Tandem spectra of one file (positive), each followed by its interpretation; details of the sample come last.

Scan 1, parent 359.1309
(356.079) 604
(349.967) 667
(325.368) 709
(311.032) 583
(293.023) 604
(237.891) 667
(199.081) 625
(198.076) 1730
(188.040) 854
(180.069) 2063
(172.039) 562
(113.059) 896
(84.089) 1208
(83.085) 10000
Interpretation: Best ion formula, uncertain: C12H27N2O6S2+. Another ion of the same compound would help confirm this. Confidence 0.58. Retention 0.8 min.
Annotated peaks: 198.076 = C9H12NO4+; 180.069 = C6H14NO3S+; 172.039 = C10H6NO2+; 113.059 = C6H9O2+; 83.085 = C6H11+

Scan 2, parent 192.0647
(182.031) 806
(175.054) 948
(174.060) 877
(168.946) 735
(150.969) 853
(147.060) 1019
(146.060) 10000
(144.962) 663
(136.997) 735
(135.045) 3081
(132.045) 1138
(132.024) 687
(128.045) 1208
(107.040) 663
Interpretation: Likely formula C10H9NO3 ([M+H]+, ion C10H10NO3+). Confidence 0.90. Retention 2.1 min.
Possible structures for C10H9NO3 [M+H]+ (probability): 0.26 (2-oxo-2,3-dihydro-1H-indol-3-yl)acetic acid, O=C(O)CC1C(O)=Nc2ccccc21; 0.74 other
Annotated peaks: 146.060 = C9H8NO+ (CH2O2 lost); 135.045 = C8H7O2+ (C2H3NO lost); 132.045 = C8H6NO+ (C2H4O2 lost)

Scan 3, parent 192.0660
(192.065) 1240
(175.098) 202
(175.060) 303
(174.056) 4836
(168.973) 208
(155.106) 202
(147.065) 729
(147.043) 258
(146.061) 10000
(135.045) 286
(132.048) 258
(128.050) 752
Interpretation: [M+H]+ of C10H9NO3, probably (2-oxo-2,3-dihydro-1H-indol-3-yl)acetic acid, O=C(O)CC1C(O)=Nc2ccccc21. Likely class: Indoles and derivatives. Confidence 0.78. Retention 2.2 min.
Possible structures for C10H9NO3 [M+H]+ (probability): 0.78 (2-oxo-2,3-dihydro-1H-indol-3-yl)acetic acid, O=C(O)CC1C(O)=Nc2ccccc21; 0.03 4-hydroxy-1,2-dihydroquinoline-2-carboxylic acid, O=C(O)C1C=C(O)c2ccccc2N1; 0.19 other
Annotated peaks: 192.065 = C10H10NO3+ precursor; 174.056 = C10H8NO2+ (H2O lost); 146.061 = C9H8NO+ (CH2O2 lost); 128.050 = C9H6N+ (CH2O2 + H2O lost)

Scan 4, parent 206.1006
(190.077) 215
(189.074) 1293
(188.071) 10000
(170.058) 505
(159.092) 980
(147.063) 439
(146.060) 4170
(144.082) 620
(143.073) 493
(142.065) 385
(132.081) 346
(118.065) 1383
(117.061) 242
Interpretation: Fragments with one fitting formula: 144.082 C10H10N+, 118.065 C8H8N+. No confident formula. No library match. Retention 0.9 min.

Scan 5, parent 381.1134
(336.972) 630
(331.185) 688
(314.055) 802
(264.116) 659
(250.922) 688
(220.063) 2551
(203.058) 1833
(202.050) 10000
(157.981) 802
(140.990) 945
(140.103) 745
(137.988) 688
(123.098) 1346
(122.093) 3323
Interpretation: Best ion formula, uncertain: C17H21N2O6S+. Confidence 0.56. Retention 0.8 min.
Annotated peaks: 220.063 = C8H14NO4S+; 202.050 = C11H8NO3+

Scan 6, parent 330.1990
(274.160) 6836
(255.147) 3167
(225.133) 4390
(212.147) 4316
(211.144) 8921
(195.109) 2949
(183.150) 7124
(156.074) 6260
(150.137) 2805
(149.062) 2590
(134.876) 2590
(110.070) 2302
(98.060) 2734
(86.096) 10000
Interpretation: Precursor loses C6H12O6 to 150.137. Fragments with one fitting formula: 86.096 C5H12N+. No confident formula. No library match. Retention 2.0 min.

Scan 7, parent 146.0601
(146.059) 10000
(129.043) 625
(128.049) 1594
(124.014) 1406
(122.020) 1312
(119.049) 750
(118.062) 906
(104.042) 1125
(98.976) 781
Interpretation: The ion is C9H8NO+. Possibly formed in the source. Retention 2.2 min.

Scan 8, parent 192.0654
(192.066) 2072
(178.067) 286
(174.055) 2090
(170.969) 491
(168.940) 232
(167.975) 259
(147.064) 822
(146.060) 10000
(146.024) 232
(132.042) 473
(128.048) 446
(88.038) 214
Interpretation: [M+H]+ of C10H9NO3, probably (2-oxo-2,3-dihydro-1H-indol-3-yl)acetic acid, O=C(O)CC1C(O)=Nc2ccccc21. Likely class: Indoles and derivatives. Confidence 0.78. Retention 2.2 min.
Possible structures for C10H9NO3 [M+H]+ (probability): 0.78 (2-oxo-2,3-dihydro-1H-indol-3-yl)acetic acid, O=C(O)CC1C(O)=Nc2ccccc21; 0.03 4-hydroxy-1,2-dihydroquinoline-2-carboxylic acid, O=C(O)C1C=C(O)c2ccccc2N1; 0.19 other
Annotated peaks: 192.066 = C10H10NO3+ precursor; 174.055 = C10H8NO2+ (H2O lost); 146.060 = C9H8NO+ (CH2O2 lost); 128.048 = C9H6N+ (CH2O2 + H2O lost)

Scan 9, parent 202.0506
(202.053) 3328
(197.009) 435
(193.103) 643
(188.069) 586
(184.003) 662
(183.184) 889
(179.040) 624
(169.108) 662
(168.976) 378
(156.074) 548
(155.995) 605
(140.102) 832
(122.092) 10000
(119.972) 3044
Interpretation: The ion is C6H13NNaO3S+. This scan alone may not settle the call. Much of the strong signal is not assigned to this ion. Retention 0.8 min.

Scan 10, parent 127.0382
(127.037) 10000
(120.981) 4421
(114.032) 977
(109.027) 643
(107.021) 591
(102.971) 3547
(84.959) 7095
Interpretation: Likely inorganic or metal-containing ion. Confidence 0.80. Retention 1.3 min.

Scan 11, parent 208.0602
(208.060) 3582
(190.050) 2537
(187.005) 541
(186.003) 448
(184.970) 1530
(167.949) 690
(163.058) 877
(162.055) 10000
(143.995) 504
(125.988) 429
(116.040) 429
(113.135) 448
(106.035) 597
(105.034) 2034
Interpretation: Likely formula C10H9NO4 ([M+H]+, ion C10H10NO4+). This scan alone may not settle the call. Confidence 0.88. Retention 1.5 min.
Annotated peaks: 208.060 = C10H10NO4+ precursor; 190.050 = C10H8NO3+ (H2O lost); 162.055 = C9H8NO2+ (CH2O2 lost); 105.034 = C7H5O+

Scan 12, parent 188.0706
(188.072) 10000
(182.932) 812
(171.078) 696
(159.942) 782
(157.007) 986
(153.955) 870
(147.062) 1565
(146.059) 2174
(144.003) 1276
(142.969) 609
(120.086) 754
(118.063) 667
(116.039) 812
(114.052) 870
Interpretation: Best ion formula, uncertain: C11H10NO2+. Retention 0.9 min.

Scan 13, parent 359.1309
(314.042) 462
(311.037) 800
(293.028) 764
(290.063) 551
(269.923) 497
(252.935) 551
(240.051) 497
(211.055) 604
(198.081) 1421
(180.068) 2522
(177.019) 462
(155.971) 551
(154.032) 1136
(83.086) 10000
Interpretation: Best ion formula, uncertain: C12H27N2O6S2+. Another ion of the same compound would help confirm this. Confidence 0.59. Retention 0.9 min.
Annotated peaks: 240.051 = C11H14NOS2+; 211.055 = C6H15N2O2S2+; 198.081 = C6H16NO4S+; 180.068 = C6H14NO3S+; 177.019 = C9H5O4+; 154.032 = C7H8NOS+; 83.086 = C6H11+

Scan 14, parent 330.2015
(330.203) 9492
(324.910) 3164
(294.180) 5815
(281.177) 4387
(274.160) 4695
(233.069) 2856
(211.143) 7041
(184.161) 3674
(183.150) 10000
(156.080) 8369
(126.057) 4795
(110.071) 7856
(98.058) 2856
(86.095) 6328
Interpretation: Precursor loses 2 H2O to 294.180. Formula candidates: C15H28N3O5+ (42% of fragment height). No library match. Retention 2.0 min.

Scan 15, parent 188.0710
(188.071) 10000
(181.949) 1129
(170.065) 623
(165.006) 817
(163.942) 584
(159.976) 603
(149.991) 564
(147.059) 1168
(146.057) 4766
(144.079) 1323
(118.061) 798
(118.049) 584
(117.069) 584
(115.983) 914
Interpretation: The ion is C11H10NO2+. Retention 0.9 min.

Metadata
Organism: Homo sapiens
Mass spectrometer: impact
Extract: ethanol-water (9:1)
Time: day 0
Clinical group: healthy
Method: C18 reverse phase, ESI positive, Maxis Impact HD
Material: feces
Title: Malawi Legume Study
